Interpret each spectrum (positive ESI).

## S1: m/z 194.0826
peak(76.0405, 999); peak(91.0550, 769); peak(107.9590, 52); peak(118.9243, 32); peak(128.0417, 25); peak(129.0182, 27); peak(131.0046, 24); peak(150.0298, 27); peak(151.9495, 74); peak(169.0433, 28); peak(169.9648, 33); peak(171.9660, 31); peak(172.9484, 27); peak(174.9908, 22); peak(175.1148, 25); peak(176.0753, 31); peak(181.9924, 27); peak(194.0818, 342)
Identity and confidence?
Small ions: 91.0550 C7H7+, 76.0405 C2H6NO2+. Possible markers: 91.0550 (benzyl or tropylium). It comes off at 3.6 min.

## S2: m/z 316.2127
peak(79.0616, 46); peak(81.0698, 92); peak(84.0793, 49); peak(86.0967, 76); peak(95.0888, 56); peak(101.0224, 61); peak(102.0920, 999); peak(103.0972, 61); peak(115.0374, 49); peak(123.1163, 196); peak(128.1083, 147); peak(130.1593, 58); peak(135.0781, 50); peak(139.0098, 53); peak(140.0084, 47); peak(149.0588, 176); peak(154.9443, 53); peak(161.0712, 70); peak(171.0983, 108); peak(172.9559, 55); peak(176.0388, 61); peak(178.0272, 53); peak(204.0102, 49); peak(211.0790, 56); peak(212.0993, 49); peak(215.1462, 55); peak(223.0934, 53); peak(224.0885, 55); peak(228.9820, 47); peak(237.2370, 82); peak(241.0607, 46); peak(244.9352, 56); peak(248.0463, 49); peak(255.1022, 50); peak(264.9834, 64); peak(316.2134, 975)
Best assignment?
Tentative composition C16H30NO5+. A better scan would help confirm this. It comes off at 3.6 min.

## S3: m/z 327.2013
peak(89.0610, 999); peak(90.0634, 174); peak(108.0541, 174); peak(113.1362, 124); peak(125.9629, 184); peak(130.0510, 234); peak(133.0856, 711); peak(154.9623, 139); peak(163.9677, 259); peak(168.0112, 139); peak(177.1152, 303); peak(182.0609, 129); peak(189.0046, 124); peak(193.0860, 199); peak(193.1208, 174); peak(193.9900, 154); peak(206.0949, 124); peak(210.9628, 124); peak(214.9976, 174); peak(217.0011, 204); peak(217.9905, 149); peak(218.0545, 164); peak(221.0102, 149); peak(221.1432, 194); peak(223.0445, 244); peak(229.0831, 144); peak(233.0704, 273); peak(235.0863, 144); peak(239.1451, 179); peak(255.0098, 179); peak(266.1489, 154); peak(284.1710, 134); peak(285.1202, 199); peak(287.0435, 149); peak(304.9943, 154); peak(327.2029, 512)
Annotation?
Tentatively heptaethylene glycol, OCCOCCOCCOCCOCCOCCOCCO (C14H30O8, [M+H]+). Some main peaks are unassigned, so the spectrum may be mixed. It comes off at 3.6 min.

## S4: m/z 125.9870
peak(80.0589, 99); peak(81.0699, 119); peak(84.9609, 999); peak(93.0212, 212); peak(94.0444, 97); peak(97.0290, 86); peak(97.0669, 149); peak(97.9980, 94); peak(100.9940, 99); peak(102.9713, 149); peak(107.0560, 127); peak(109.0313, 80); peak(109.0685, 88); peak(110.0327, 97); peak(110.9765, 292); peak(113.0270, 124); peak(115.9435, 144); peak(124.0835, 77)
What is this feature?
Likely inorganic or metal-containing ion. A better scan would help confirm this. It comes off at 3.6 min.

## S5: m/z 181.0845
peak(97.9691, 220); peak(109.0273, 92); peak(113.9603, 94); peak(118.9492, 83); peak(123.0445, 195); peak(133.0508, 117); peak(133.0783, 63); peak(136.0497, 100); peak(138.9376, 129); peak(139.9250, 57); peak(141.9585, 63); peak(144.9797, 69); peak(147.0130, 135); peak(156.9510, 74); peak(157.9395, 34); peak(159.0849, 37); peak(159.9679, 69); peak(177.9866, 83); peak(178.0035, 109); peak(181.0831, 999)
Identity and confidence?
Likely inorganic or metal-containing ion. A better scan would help confirm this. It comes off at 3.7 min.

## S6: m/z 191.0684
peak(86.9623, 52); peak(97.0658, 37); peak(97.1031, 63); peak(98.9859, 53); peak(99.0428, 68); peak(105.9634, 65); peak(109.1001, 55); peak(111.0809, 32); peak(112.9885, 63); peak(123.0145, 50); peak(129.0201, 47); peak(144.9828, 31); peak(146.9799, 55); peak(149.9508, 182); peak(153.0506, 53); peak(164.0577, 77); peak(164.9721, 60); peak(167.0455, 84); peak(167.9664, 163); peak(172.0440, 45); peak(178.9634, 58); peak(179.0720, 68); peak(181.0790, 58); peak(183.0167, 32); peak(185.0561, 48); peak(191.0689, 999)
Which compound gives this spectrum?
Likely inorganic or metal-containing ion. A better scan would help confirm this. It comes off at 3.7 min.

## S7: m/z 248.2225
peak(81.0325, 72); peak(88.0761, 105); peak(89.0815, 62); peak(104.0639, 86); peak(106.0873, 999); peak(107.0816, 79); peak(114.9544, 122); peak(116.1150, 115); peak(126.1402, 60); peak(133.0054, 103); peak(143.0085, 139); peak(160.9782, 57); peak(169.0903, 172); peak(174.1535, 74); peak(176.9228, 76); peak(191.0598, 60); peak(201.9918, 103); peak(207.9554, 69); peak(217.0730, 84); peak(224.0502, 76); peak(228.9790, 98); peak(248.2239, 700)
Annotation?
Ion C13H30NO3+, likely [M+H]+ of C13H29NO3; structure open. Class: Organonitrogen compounds. A better scan would help confirm this. It comes off at 3.7 min.

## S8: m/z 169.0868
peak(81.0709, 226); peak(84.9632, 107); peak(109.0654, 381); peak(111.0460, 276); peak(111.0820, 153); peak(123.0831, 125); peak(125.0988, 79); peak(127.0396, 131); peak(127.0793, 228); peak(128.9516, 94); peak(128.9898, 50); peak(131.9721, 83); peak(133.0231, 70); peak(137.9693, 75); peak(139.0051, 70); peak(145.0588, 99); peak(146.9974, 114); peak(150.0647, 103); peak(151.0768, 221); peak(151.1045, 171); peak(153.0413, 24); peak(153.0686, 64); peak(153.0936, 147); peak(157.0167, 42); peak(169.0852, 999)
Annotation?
Losses from the precursor: H2O to 151.0768, C3H6 to 127.0396, CH2O2 to 123.0831, C2H4O2 to 109.0654. Small ions: 111.0820 C7H11O+, 81.0709 C6H9+. It comes off at 3.7 min.

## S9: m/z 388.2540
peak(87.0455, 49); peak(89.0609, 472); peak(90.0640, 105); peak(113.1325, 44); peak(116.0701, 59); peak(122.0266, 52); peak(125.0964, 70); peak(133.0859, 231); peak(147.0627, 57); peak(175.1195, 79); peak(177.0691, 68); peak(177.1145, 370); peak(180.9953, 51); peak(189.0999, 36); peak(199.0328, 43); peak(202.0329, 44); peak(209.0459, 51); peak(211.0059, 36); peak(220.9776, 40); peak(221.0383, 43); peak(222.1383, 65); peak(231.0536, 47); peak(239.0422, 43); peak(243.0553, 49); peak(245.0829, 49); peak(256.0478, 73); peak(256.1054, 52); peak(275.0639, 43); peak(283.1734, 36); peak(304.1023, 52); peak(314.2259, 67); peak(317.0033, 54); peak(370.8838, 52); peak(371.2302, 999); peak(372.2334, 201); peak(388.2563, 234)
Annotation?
Fragments: 371.2302 C16H35O9+, 133.0859 C6H13O3+, 125.0964 C8H13O+, 89.0609 C4H9O2+. Likely Octaethylene glycol, OCCOCCOCCOCCOCCOCCOCCOCCO (C16H34O9, [M+NH4]+). It comes off at 3.8 min.
Chance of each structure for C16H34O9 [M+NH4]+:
  Octaethylene glycol, OCCOCCOCCOCCOCCOCCOCCOCCO 85%
  none of these 15%

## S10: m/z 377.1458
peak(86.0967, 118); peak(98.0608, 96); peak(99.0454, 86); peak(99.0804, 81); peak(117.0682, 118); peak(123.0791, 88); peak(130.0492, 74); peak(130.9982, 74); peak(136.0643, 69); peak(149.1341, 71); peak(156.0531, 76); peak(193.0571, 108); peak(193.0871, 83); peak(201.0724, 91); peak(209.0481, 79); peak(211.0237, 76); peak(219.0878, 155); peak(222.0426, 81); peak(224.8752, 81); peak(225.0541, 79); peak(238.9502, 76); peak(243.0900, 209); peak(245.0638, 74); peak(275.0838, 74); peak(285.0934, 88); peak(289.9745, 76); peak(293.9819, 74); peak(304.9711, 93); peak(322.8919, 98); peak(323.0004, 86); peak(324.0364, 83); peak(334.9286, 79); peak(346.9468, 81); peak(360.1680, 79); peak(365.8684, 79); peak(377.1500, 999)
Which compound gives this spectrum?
Fragment formulas: 243.0900 C12H11N4O2+, 86.0967 C5H12N+. Tentatively Riboflavin, Cc1cc2nc3c(=O)[nH]c(=O)nc-3n(CC(O)C(O)C(O)CO)c2cc1C (C17H20N4O6, [M+H]+). Class: Pteridines and derivatives. It comes off at 3.8 min.
Chance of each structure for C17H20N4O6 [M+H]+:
  Riboflavin, Cc1cc2nc3c(=O)[nH]c(=O)nc-3n(CC(O)C(O)C(O)CO)c2cc1C 56%
  Cc1ccc2c(nc3c(=O)[nH]c(=O)nc-3n2CC(O)C(O)C(O)CO)c1C 6%
  none of these 38%

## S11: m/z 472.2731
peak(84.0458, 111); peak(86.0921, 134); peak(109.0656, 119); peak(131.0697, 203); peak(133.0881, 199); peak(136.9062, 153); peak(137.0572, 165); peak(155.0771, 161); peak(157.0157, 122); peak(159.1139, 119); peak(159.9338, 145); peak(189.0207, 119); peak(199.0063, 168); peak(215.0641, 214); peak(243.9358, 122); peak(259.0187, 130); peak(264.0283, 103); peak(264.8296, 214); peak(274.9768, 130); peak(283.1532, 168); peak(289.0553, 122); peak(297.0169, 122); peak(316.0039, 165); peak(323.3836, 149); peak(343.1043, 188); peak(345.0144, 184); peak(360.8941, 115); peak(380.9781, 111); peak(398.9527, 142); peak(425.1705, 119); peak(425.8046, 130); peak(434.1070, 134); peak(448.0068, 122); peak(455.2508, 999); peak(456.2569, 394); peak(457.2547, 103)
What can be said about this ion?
Tentative composition C20H42NO11+. A better scan would help confirm this. Some main peaks are unassigned, so the spectrum may be mixed. It comes off at 3.9 min.

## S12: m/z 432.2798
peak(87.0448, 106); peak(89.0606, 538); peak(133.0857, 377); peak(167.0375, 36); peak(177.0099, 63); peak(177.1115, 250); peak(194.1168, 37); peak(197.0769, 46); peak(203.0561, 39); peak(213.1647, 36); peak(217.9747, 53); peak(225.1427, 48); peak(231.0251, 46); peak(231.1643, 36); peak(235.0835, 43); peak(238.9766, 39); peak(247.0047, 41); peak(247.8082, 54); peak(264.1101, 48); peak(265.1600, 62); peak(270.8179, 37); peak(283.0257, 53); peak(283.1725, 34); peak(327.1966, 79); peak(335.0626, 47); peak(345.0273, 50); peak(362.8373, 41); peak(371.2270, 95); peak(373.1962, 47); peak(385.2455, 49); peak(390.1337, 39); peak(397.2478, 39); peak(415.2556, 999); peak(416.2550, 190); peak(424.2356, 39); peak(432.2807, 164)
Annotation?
Tentative composition C18H42NO10+. Another ion of the same compound would help confirm this. It comes off at 3.9 min.

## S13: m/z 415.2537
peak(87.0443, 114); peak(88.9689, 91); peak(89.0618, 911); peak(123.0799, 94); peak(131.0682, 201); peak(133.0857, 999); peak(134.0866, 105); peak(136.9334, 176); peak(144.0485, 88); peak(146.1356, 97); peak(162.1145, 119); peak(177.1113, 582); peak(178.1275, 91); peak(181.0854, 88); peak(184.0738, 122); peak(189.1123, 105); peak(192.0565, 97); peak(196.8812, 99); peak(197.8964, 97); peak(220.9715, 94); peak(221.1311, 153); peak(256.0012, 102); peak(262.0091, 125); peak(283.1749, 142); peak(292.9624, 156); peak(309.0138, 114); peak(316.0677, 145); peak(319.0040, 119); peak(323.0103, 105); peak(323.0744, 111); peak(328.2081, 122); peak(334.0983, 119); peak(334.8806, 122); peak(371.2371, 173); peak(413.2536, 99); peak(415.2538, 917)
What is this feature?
Composition C18H39O10+; not identified further. A better scan would help confirm this. It comes off at 3.9 min.

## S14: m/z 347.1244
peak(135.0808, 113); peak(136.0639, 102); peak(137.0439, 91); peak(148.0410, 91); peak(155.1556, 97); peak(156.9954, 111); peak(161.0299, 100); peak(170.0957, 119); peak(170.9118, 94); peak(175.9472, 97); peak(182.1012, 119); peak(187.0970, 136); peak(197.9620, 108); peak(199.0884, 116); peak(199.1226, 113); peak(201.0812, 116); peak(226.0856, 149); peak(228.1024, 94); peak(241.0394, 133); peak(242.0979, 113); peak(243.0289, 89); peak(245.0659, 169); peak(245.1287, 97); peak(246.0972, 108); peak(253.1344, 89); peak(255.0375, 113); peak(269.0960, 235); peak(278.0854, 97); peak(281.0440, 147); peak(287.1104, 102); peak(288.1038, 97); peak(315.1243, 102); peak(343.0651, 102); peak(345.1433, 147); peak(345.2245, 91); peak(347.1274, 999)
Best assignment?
Tentative composition C17H19N2O6+. A better scan would help confirm this. It comes off at 3.9 min.

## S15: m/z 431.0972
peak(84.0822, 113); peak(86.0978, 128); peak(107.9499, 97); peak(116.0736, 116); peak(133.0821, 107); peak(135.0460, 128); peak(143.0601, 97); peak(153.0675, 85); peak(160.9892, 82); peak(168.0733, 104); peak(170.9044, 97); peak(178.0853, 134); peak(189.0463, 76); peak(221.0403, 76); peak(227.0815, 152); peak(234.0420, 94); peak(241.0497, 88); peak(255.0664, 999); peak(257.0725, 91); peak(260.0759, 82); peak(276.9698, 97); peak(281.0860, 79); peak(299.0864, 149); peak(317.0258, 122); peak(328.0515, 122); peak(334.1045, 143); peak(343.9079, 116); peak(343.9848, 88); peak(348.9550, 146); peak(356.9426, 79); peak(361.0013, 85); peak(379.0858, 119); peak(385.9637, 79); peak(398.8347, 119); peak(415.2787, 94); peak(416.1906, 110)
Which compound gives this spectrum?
Losses from the precursor: C6H8O6 to 255.0664. Small ions: 86.0978 C5H12N+, 84.0822 C5H10N+. It comes off at 4.0 min.

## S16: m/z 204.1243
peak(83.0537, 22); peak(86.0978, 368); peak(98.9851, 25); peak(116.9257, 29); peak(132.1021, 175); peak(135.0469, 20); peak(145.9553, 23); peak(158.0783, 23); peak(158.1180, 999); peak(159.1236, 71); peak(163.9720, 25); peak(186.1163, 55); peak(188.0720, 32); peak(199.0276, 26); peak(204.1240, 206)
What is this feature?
Composition C9H18NO4+; not identified further. Class: Carboxylic acids and derivatives. A better scan would help confirm this. It comes off at 4.0 min.

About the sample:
Source: Mus musculus
Instrument: maXis 4G
Extract: methanol
Material: portal vein blood plasma
Dose: undiluted
Setting: specific-pathogen-free
Project: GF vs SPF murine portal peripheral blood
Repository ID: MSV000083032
